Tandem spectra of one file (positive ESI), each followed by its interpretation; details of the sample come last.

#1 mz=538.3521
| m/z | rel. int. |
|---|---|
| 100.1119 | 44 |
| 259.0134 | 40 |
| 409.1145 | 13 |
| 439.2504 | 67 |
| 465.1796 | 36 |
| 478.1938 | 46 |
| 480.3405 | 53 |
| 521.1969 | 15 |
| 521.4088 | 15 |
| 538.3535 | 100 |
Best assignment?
Small ions: 100.1119 C6H14N+. Observed at 1.9 min.

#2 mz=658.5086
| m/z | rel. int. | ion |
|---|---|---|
| 89.0610 | 2 | C4H9O2+ |
| 133.0856 | 5 | C6H13O3+ |
| 177.1118 | 3 | C8H17O4+ |
| 415.2426 | 2 |  |
| 459.2782 | 16 | C20H43O11+ (loss of C13H29N) |
| 541.2731 | 1 |  |
| 554.3234 | 2 |  |
| 559.2975 | 1 |  |
| 641.4827 | 6 | C33H69O11+ (loss of NH3) |
| 658.5082 | 100 | C33H72NO11+ (precursor) |
Best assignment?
Best ion formula, uncertain: C33H72NO11+. Observed at 2.0 min.
Structure candidates for C33H68O11 [M+NH4]+, most likely first: CCCCCCCCCCCC(C)OCCOCCOCCOCCOCCOCCOCCOCCOCCOCCO: 28% | C13-Alcohol-10-ethoxylate, CCCCCCCCCCCCCOCCOCCOCCOCCOCCOCCOCCOCCOCCOCCO: 10% | something else: 62%

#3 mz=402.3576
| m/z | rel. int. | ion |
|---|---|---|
| 100.1165 | 7 |  |
| 133.0624 | 4 |  |
| 283.2627 | 80 | C18H35O2+ (loss of C5H13NO2) |
| 367.1996 | 5 |  |
| 402.3600 | 100 | C23H48NO4+ (precursor) |
What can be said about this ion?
Best ion formula, uncertain: C23H48NO4+. A better scan would help confirm this. Observed at 1.8 min.

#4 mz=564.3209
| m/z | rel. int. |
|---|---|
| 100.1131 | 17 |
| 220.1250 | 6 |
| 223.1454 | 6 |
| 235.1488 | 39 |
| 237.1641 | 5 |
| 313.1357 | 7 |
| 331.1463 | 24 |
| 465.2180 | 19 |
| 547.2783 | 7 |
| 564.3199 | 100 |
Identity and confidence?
Small ions: 100.1131 C6H14N+. Observed at 1.8 min.

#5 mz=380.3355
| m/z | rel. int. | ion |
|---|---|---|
| 89.0609 | 14 |  |
| 133.0865 | 18 |  |
| 177.1105 | 5 |  |
| 195.1226 | 100 | C8H19O5+ (loss of C12H27N) |
| 251.0469 | 9 |  |
| 319.1932 | 10 |  |
| 320.1982 | 74 |  |
| 363.3108 | 68 | C20H43O5+ (loss of NH3) |
| 380.3391 | 41 | C20H46NO5+ (precursor) |
Which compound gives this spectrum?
[M+NH4]+ of C20H42O5; probably 3,6,9,12-Tetraoxatetracosan-1-ol, CCCCCCCCCCCCOCCOCCOCCOCCO or a near isomer. Observed at 1.8 min.
Structure candidates for C20H42O5 [M+NH4]+, most likely first: 3,6,9,12-Tetraoxatetracosan-1-ol, CCCCCCCCCCCCOCCOCCOCCOCCO: 76% | 2-[2-[2-[2-(3-methylundecoxy)ethoxy]ethoxy]ethoxy]ethanol, CCCCCCCCC(C)CCOCCOCCOCCOCCO: 4% | something else: 20%

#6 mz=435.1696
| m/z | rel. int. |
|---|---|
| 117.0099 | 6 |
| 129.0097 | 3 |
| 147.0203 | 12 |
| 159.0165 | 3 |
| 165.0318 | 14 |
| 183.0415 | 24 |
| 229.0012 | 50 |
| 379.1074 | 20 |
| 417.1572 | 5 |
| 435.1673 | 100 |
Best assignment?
Likely formula C19H32O7P2 ([M+H]+, ion C19H33O7P2+). Observed at 1.8 min.

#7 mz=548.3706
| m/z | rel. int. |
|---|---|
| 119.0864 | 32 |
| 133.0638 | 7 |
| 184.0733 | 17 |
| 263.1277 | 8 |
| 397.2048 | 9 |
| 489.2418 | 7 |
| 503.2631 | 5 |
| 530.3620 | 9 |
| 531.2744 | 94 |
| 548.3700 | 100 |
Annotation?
Ion formula C28H55NO7P+; adduct and structure open. Observed at 1.9 min.

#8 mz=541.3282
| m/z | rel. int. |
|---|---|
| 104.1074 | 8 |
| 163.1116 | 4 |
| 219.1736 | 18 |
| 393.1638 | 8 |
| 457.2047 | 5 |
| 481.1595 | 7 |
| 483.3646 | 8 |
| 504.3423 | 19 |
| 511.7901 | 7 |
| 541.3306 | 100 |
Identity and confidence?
Small ions: 104.1074 C5H14NO+. Commonly read as 104.1074 (choline), though other structures fit. Observed at 1.8 min.

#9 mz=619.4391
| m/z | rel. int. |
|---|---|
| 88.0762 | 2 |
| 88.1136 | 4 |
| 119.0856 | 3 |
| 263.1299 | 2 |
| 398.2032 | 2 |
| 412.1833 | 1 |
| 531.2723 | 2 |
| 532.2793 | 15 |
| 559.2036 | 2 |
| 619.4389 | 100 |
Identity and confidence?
Best ion formula, uncertain: C31H64NaO10+. Another ion of the same compound would help confirm this. Observed at 2.0 min.

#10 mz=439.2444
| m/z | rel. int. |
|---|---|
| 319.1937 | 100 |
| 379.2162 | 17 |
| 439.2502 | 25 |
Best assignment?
No confident match or formula. Observed at 1.8 min.

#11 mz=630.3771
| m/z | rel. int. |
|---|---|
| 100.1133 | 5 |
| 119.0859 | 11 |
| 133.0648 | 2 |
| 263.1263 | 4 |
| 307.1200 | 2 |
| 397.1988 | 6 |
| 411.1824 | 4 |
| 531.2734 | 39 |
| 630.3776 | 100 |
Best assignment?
Small ions: 119.0859 C9H11+, 100.1133 C6H14N+. Ranked ion formulas (unconfirmed): C32H57NO9P+ 0.21; C39H52NO6+ 0.14. Observed at 1.9 min.

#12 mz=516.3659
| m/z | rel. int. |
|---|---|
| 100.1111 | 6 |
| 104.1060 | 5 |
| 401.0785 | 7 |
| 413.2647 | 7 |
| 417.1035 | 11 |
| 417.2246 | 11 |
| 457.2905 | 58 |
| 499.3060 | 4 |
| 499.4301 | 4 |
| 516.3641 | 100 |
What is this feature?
Small ions: 104.1060 C5H14NO+, 100.1111 C6H14N+. Observed at 1.9 min.

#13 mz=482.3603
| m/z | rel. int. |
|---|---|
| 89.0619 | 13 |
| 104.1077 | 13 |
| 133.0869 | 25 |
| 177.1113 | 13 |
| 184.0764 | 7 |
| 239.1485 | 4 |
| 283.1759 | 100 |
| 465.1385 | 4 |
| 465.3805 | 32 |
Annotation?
Small ions: 133.0869 C6H13O3+, 104.1077 C5H14NO+. Commonly read as 133.0869 (polyethylene glycol unit), though other structures fit. Observed at 1.9 min.

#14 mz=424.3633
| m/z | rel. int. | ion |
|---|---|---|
| 89.0608 | 16 |  |
| 133.0861 | 20 |  |
| 177.1112 | 6 |  |
| 239.1492 | 100 | C10H23O6+ (loss of C12H27N) |
| 407.3374 | 44 | C22H47O6+ (loss of NH3) |
| 424.3620 | 86 | C22H50NO6+ (precursor) |
Identity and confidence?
[M+NH4]+ of C22H46O6; probably Laureth-5, CCCCCCCCCCCCOCCOCCOCCOCCOCCO or a near isomer. Observed at 1.7 min.
Structure candidates for C22H46O6 [M+NH4]+, most likely first: Laureth-5, CCCCCCCCCCCCOCCOCCOCCOCCOCCO: 78% | CCCCCCCCCCC(C)OCCOCCOCCOCCOCCO: 4% | something else: 18%

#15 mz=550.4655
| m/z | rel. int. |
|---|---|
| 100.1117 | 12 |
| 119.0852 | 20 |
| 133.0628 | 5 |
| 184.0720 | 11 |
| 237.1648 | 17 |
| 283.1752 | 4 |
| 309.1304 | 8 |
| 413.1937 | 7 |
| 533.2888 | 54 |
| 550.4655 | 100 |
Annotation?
Small ions: 119.0852 C9H11+, 100.1117 C6H14N+. Observed at 1.6 min.

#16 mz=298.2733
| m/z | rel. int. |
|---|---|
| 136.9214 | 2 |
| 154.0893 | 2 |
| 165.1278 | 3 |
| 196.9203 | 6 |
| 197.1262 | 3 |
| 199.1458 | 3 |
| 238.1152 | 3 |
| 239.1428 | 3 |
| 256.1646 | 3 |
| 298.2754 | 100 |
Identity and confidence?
Likely formula C18H35NO2 ([M+H]+, ion C18H36NO2+). Observed at 1.8 min.

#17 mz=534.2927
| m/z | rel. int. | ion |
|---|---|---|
| 86.0980 | 1 |  |
| 100.1117 | 2 | C6H14N+ |
| 104.1064 | 9 | C5H14NO+ |
| 184.0746 | 2 |  |
| 362.3188 | 2 |  |
| 475.2203 | 23 | C21H41KO7P+ (loss of C3H9N) |
| 478.2542 | 1 |  |
| 493.1331 | 9 |  |
| 523.3608 | 4 |  |
| 534.2933 | 100 | C24H50KNO7P+ (precursor) |
Identity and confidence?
Best ion formula, uncertain: C24H50KNO7P+. A better scan would help confirm this. Observed at 1.7 min.

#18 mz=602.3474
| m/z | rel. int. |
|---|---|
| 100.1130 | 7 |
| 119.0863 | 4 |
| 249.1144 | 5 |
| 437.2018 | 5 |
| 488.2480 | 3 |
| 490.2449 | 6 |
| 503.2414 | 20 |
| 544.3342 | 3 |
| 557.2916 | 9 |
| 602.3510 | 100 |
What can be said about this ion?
Precursor loses C2H7N to 557.2916. Small ions: 119.0863 C9H11+, 100.1130 C6H14N+. Observed at 1.6 min.

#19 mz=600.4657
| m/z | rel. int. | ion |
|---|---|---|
| 89.0610 | 3 | C4H9O2+ |
| 133.0857 | 8 | C6H13O3+ |
| 177.1116 | 5 | C8H17O4+ |
| 221.1379 | 1 | C10H21O5+ |
| 371.2260 | 2 | C16H35O9+ |
| 415.2542 | 33 | C18H39O10+ (loss of C12H27N) |
| 459.2495 | 2 |  |
| 518.3227 | 4 |  |
| 583.4423 | 5 | C30H63O10+ (loss of NH3) |
| 600.4680 | 100 | C30H66NO10+ (precursor) |
Annotation?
Tentatively Polidocanol, CCCCCCCCCCCCOCCOCCOCCOCCOCCOCCOCCOCCOCCO or a related isomer (C30H62O10, [M+NH4]+). Likely class: Organooxygen compounds. Observed at 1.6 min.
Structure candidates for C30H62O10 [M+NH4]+, most likely first: Polidocanol, CCCCCCCCCCCCOCCOCCOCCOCCOCCOCCOCCOCCOCCO: 66% | CCCCCCCCCCC(C)OCCOCCOCCOCCOCCOCCOCCOCCOCCO (in silico): 3% | something else: 31%

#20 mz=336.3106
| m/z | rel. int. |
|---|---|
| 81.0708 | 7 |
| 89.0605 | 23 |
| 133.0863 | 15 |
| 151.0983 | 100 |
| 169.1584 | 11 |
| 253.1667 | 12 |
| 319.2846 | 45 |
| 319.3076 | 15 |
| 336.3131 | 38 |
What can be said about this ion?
Ion formula C18H42NO4+; adduct and structure open. Observed at 1.9 min.

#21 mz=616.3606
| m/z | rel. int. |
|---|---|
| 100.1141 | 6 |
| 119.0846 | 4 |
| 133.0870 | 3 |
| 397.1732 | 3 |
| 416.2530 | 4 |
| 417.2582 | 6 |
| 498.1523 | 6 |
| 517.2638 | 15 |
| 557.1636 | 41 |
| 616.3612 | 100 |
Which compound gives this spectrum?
Best ion formula, uncertain: C29H56NNaO9P+. Another ion of the same compound would help confirm this. Observed at 1.9 min.

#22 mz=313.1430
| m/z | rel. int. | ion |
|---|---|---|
| 91.0570 | 79 |  |
| 149.0245 | 100 | C8H5O3+ (loss of C11H16O) |
| 205.0877 | 45 | C12H13O3+ (loss of C7H8O) |
| 220.1253 | 15 | C17H16+• |
| 239.0679 | 12 |  |
| 313.1385 | 19 |  |
What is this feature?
[M+H]+ of C19H20O4; probably Benzyl butyl phthalate, CCCCOC(=O)c1ccccc1C(=O)OCc1ccccc1 or a near isomer. Observed at 1.9 min.
Structure candidates for C19H20O4 [M+H]+, most likely first: Benzyl butyl phthalate, CCCCOC(=O)c1ccccc1C(=O)OCc1ccccc1: 45% | something else: 55%

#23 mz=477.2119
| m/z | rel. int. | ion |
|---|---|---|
| 74.1029 | 5 |  |
| 147.0195 | 9 |  |
| 165.0248 | 5 |  |
| 165.0342 | 9 |  |
| 183.0405 | 38 |  |
| 229.0018 | 68 | C5H11O6P2+ |
| 379.1084 | 15 | C15H25O7P2+ (loss of C7H14) |
| 432.2291 | 5 |  |
| 435.1692 | 100 | C19H33O7P2+ (loss of C3H6) |
| 477.2126 | 36 | C22H39O7P2+ (precursor) |
Best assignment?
Best ion formula, uncertain: C22H39O7P2+. Observed at 1.6 min.

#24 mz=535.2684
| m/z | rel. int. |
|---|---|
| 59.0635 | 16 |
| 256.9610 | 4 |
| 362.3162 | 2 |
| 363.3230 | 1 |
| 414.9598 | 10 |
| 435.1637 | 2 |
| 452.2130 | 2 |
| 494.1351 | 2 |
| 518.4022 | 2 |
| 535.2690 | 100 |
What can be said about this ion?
Best ion formula, uncertain: C30H40NaO7+. A better scan would help confirm this. Observed at 1.7 min.

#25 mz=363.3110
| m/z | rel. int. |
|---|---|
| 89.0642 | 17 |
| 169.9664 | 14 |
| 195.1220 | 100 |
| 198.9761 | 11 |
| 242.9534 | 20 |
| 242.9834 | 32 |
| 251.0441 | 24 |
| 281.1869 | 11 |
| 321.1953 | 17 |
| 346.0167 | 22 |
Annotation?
Likely formula C20H42O5 ([M+H]+, ion C20H43O5+). Observed at 1.7 min.

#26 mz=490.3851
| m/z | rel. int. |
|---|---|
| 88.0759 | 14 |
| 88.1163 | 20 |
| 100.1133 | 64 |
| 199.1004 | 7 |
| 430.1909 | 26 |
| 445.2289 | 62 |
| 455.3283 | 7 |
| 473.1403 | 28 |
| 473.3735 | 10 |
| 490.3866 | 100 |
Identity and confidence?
Small ions: 100.1133 C6H14N+, 88.0759 C4H10NO+. Observed at 1.9 min.

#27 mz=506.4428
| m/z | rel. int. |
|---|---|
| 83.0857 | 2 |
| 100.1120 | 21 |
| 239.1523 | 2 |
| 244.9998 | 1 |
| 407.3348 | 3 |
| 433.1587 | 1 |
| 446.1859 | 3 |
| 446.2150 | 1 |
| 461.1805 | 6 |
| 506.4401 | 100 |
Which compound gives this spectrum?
Small ions: 100.1120 C6H14N+, 83.0857 C6H11+. Observed at 1.7 min.

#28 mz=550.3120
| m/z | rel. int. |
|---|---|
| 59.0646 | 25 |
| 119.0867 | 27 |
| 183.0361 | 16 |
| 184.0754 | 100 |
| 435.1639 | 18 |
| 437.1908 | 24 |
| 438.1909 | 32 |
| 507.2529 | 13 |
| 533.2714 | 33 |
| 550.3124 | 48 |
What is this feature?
Small ions: 119.0867 C9H11+. Observed at 1.8 min.

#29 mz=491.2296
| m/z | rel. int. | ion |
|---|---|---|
| 159.0180 | 5 |  |
| 183.0468 | 25 |  |
| 229.0045 | 29 |  |
| 379.1051 | 27 | C15H25O7P2+ (loss of C8H16) |
| 379.1255 | 7 |  |
| 417.1578 | 10 | C19H31O6P2+ (loss of C4H10O) |
| 435.1716 | 100 | C19H33O7P2+ (loss of C4H8) |
| 491.2253 | 46 |  |
Which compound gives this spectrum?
Best ion formula, uncertain: C23H41O7P2+. Observed at 2.0 min.

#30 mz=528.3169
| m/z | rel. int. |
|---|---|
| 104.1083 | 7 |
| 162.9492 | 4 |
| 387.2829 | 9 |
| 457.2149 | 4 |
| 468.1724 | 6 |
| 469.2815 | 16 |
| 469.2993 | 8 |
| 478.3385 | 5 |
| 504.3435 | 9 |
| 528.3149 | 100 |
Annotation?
Small ions: 104.1083 C5H14NO+. Commonly read as 104.1083 (choline), though other structures fit. Observed at 1.7 min.

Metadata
Sample origin: Homo sapiens
Sample metadata: method: reversed-phase LC-MS, positive mode, QTOF; clinical group: scleroderma with PAH; treatment: rest; material: plasma
Dataset: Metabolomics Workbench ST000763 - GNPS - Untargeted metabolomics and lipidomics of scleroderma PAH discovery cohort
